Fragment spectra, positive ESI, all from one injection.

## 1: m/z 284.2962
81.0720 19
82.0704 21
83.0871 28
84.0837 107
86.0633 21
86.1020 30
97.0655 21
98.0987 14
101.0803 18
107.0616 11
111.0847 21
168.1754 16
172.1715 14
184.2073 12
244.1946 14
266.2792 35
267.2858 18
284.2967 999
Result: The ion is C18H38NO+. This scan alone may not settle the call. RT 290 s.

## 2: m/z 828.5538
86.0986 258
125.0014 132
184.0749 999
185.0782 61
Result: Probably PC 40:9, C48H78NO8P, as [M+H]+. RT 326 s.

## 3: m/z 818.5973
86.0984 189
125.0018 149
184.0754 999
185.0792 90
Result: C48H85NO7P+; most likely C48H84NO7P as [M+H]+. No structure assigned. Likely class: Glycerophospholipids. RT 372 s.

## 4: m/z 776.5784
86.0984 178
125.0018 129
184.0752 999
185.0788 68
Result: C42H83NO9P+; most likely C42H82NO9P as [M+H]+. No structure assigned. RT 288 s.

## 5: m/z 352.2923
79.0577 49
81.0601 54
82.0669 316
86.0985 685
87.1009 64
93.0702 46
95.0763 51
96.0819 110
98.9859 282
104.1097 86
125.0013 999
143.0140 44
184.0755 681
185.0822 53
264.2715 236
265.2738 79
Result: Small ions: 96.0819 C6H10N+, 82.0669 C5H8N+. No confident formula. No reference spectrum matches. RT 303 s.

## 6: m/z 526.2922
79.0544 246 C6H7+
81.0702 394 C6H9+
85.0318 148
86.0984 496
87.1016 100
91.0544 129 C7H7+
93.0719 423
98.9875 139
104.1081 180 C5H14NO+
105.0457 166
105.0739 144
117.0732 263
125.0023 297
133.1024 125 C10H13+
137.0481 107
184.0751 999
385.2737 681 C25H37O3+
524.3714 250
Result: Tentative composition C27H45NO7P+. RT 274 s.

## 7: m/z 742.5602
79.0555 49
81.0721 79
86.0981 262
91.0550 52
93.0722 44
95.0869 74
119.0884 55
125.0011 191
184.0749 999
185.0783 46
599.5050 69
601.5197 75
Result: Small ions: 95.0869 C7H11+, 91.0550 C7H7+, 86.0981 C5H12N+. No confident formula. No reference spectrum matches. RT 353 s.

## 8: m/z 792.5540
79.0561 258 C6H7+
81.0719 218
86.0982 303 C5H12N+
91.0558 289 C7H7+
93.0720 192
95.0875 227
105.0717 171 C8H9+
109.1025 84 C8H13+
117.0724 130
119.0874 136 C9H11+
125.0020 208
131.0875 135
184.0749 999
185.0779 82
310.3108 78 C20H40NO+
651.5349 618 C43H71O4+
652.5394 299
792.5562 99 precursor
Result: The ion is C45H79NO8P+. This scan alone may not settle the call. RT 363 s.

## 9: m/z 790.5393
79.0572 87
81.0718 106
86.0989 240
91.0565 127
93.0731 96
95.0869 82 C7H11+
121.1023 48 C9H13+
125.0002 114
131.0880 103
184.0750 999
185.0768 44
647.5052 90
649.5187 228 C43H69O4+
650.5229 110
Result: Tentative composition C45H77NO8P+. RT 326 s.

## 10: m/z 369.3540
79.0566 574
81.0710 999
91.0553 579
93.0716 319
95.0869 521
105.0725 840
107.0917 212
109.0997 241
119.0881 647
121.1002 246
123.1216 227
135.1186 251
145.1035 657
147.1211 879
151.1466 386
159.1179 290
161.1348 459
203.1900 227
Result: Tentative composition C27H45+. Some main peaks are unassigned, so the spectrum may be mixed. RT 331 s.

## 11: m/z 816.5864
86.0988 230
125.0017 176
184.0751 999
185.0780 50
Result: Tentative composition C44H83NO10P+. RT 339 s.

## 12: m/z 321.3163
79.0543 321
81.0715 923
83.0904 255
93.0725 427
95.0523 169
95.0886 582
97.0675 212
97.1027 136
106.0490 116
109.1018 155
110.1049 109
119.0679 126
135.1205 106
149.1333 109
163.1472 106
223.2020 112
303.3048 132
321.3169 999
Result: The ion is C22H41O+. This scan alone may not settle the call. RT 287 s.

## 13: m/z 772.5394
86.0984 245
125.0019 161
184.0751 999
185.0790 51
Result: Probably PC 34:3;O, C42H78NO9P, as [M+H]+. RT 287 s.

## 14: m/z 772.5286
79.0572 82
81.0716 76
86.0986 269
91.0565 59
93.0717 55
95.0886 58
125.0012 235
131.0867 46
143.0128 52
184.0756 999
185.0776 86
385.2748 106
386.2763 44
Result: Small ions: 93.0717 C7H9+, 81.0716 C6H9+. No confident formula. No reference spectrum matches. RT 324 s.

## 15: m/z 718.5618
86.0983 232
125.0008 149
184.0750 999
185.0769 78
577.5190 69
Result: Tentative composition C40H79NO7P+. What was isolated is the M+2 isotope of that ion. RT 383 s.

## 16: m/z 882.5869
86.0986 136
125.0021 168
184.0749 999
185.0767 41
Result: Tentative composition C52H83NO8P+. What was isolated is the M+2 isotope of that ion. RT 325 s.

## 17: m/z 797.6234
79.0560 88 C6H7+
81.0724 72
85.1035 46
86.0986 171
91.0562 94
93.0716 61 C7H9+
95.0877 64
105.0718 57
125.0020 155
184.0751 999
185.0779 60
652.5383 135
653.5472 244
654.5502 74
794.5648 67
Result: Tentative composition C45H86N2O7P+. Another ion of the same compound would help confirm this. RT 378 s.

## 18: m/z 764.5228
81.0711 78 C6H9+
86.0976 199 C5H12N+
91.0570 98
93.0717 61 C7H9+
95.0868 54 C7H11+
105.0711 75 C8H9+
107.0884 42
109.1021 119 C8H13+
117.0722 60
119.0881 75
125.0007 190
131.0871 44 C10H11+
143.0890 44
184.0747 999
185.0775 91
279.2671 51 C19H35O+
383.2586 88
762.5090 44
Result: Tentative composition C43H75NO8P+. RT 286 s.

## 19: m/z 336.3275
79.0565 297
81.0717 983
83.0873 516 C6H11+
84.0858 108
91.0547 196 C7H7+
93.0722 406
95.0870 999 C7H11+
97.1026 246 C7H13+
105.0707 200 C8H9+
107.0889 183
109.1031 372
114.0919 130 C6H12NO+
119.0875 133
123.1177 159 C9H15+
133.1009 114 C10H13+
301.2968 148
319.3031 254 C22H39O+
336.3283 233 precursor
Result: Tentative composition C22H42NO+. RT 266 s.

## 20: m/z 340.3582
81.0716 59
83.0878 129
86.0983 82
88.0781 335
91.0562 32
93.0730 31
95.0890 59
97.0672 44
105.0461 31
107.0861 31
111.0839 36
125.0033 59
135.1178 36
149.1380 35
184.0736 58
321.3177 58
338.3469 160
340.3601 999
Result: Tentative composition C22H46NO+. This scan alone may not settle the call. RT 303 s.

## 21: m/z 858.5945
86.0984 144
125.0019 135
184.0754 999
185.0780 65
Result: Tentative composition C46H85NO11P+. RT 330 s.

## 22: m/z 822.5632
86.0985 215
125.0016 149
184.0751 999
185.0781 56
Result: Tentative composition C44H82NNaO9P+. Another ion of the same compound would help confirm this. RT 292 s.

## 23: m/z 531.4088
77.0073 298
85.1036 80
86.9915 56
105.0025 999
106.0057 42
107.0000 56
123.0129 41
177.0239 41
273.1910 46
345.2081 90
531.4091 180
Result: C30H59O5S+; most likely C30H58O5S as [M+H]+. No structure assigned. Some main peaks are unassigned, so the spectrum may be mixed. RT 336 s.

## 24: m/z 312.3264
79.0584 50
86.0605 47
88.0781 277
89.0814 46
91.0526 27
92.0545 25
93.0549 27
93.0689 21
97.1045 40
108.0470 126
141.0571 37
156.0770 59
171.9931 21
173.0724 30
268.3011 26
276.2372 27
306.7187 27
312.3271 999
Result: Tentative composition C20H42NO+. This scan alone may not settle the call. RT 273 s.

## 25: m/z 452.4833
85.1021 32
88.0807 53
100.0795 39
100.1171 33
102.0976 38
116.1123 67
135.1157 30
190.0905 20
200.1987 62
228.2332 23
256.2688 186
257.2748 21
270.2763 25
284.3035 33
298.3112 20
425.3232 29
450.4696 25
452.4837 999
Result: Tentative composition C30H62NO+. This scan alone may not settle the call. RT 394 s.

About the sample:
Species: Mus musculus
Instrument: maXis
Material: heart tissue
Health: uninfected control
Project: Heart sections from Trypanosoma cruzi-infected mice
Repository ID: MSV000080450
